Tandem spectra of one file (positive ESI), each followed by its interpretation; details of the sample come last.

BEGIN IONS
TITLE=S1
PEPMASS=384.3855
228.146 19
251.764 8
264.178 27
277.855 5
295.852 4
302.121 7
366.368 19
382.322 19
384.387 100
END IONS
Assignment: Tentative composition C24H50NO2+. A better scan would help confirm this. It comes off at 541 s.

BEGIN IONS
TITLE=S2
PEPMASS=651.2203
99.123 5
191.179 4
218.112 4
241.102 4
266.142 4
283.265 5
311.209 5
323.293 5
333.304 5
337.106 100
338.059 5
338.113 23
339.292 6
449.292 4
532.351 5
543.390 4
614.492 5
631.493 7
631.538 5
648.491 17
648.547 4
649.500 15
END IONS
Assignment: Composition C36H36NaO10+; not identified further. A better scan would help confirm this. It comes off at 541 s.
Fragment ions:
241.102 C19H13+

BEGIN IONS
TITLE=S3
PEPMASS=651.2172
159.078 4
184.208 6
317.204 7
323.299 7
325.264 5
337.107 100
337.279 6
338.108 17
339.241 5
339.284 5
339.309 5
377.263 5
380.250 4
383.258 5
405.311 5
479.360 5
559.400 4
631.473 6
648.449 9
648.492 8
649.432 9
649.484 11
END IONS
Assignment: Composition C36H36NaO10+; not identified further. A better scan would help confirm this. It comes off at 544 s.
Fragment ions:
159.078 C9H12NaO+

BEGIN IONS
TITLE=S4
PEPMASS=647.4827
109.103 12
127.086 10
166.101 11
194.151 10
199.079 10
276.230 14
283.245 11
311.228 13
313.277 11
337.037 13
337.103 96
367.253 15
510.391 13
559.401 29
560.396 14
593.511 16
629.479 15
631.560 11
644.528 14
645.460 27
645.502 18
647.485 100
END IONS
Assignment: Mass differences fit H2O to 629.479. Fragments with one fitting formula: 109.103 C8H13+. It comes off at 547 s.

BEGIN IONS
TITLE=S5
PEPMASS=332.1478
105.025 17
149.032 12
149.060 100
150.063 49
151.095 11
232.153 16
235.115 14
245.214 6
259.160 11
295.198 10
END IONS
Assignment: Likely formula C18H18O5 ([M+NH4]+, ion C18H22NO5+). A better scan would help confirm this. It comes off at 549 s.
Ranked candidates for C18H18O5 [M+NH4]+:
Diethylene glycol dibenzoate, O=C(OCCOCCOC(=O)c1ccccc1)c1ccccc1, p=0.32
other, p=0.68
Fragment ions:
151.095 C6H15O4+ (C12H7NO lost)
149.060 C9H9O2+ (C9H13NO3 lost)

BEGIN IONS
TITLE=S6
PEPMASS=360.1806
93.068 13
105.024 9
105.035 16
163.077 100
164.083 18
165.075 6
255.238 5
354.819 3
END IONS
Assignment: [M+NH4]+ of C20H22O5; best candidate, uncertain: Di(propylene glycol) dibenzoate, CC(COCC(C)OC(=O)c1ccccc1)OC(=O)c1ccccc1. Class: Benzene and substituted derivatives. It comes off at 552 s.
Ranked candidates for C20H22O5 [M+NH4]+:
Di(propylene glycol) dibenzoate, CC(COCC(C)OC(=O)c1ccccc1)OC(=O)c1ccccc1, p=0.61
2-(2-benzoyloxypropoxy)propyl benzoate, CC(COC(=O)c1ccccc1)OCC(C)OC(=O)c1ccccc1, p=0.14
2-(1-benzoyloxypropan-2-yloxy)propyl benzoate, CC(COC(=O)c1ccccc1)OC(C)COC(=O)c1ccccc1, p=0.06
3-(3-benzoyloxypropoxy)propyl benzoate, O=C(OCCCOCCCOC(=O)c1ccccc1)c1ccccc1, p=0.04
other, p=0.15
Fragment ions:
165.075 C6H13O5+ (C14H13N lost)
163.077 C10H11O2+ (C10H15NO3 lost)
105.035 C7H5O+

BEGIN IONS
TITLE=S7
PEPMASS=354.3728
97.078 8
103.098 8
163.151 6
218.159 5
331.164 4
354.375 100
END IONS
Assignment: Tentative composition C23H48NO+. A better scan would help confirm this. It comes off at 553 s.

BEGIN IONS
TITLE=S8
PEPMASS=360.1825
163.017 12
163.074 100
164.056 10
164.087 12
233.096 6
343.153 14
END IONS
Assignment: Tentatively Di(propylene glycol) dibenzoate, CC(COCC(C)OC(=O)c1ccccc1)OC(=O)c1ccccc1 or a related isomer (C20H22O5, [M+NH4]+). A better scan would help confirm this. It comes off at 556 s.
Ranked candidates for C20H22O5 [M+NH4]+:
Di(propylene glycol) dibenzoate, CC(COCC(C)OC(=O)c1ccccc1)OC(=O)c1ccccc1, p=0.23
2-(2-benzoyloxypropoxy)propyl benzoate, CC(COC(=O)c1ccccc1)OCC(C)OC(=O)c1ccccc1, p=0.08
2-(1-benzoyloxypropan-2-yloxy)propyl benzoate, CC(COC(=O)c1ccccc1)OC(C)COC(=O)c1ccccc1, p=0.07
3-(3-benzoyloxypropoxy)propyl benzoate, O=C(OCCCOCCCOC(=O)c1ccccc1)c1ccccc1, p=0.06
other, p=0.56
Fragment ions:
343.153 C20H23O5+ (NH3 lost)
233.096 C17H13O+ (C3H13NO4 lost)
164.056 C5H10NO5+ (C15H16 lost)
163.074 C10H11O2+ (C10H15NO3 lost)

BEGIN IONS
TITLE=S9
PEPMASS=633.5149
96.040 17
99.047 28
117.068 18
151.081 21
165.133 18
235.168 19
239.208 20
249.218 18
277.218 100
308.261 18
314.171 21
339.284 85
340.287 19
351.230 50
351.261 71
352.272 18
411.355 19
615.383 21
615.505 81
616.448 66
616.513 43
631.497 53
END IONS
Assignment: Tentative composition C39H69O6+. A better scan would help confirm this. Some main peaks are unassigned, so the spectrum may be mixed. It comes off at 564 s.

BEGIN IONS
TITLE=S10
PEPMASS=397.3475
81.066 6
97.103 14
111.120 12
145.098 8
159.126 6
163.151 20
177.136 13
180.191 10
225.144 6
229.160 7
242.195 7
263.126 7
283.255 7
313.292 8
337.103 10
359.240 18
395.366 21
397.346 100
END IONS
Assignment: Tentative composition C28H45O+. A better scan would help confirm this. It comes off at 569 s.

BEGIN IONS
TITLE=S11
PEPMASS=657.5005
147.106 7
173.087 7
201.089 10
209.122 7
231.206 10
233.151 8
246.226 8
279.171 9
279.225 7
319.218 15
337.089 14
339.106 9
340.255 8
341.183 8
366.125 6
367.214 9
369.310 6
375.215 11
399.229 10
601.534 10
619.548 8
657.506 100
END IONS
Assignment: Tentative composition C39H70NaO6+. Another ion of the same compound would help confirm this. It comes off at 578 s.

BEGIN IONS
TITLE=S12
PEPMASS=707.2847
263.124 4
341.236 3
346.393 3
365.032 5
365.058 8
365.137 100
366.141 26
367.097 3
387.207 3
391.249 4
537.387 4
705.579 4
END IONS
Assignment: No confident match or formula. It comes off at 592 s.

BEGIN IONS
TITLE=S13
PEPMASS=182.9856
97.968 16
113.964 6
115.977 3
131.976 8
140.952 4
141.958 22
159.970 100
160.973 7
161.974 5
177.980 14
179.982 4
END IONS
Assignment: Reads as inorganic or metal-containing ion. It comes off at 599 s.

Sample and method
Organism: Homo sapiens
Acquired on: maXis
Study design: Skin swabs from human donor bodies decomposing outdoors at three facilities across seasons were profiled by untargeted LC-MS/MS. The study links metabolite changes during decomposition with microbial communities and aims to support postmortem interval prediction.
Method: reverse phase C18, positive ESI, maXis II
Extract: 80% methanol
Material: skin swab
Clinical group: deceased
Treatment: decomposition of donor body outdoors
Study: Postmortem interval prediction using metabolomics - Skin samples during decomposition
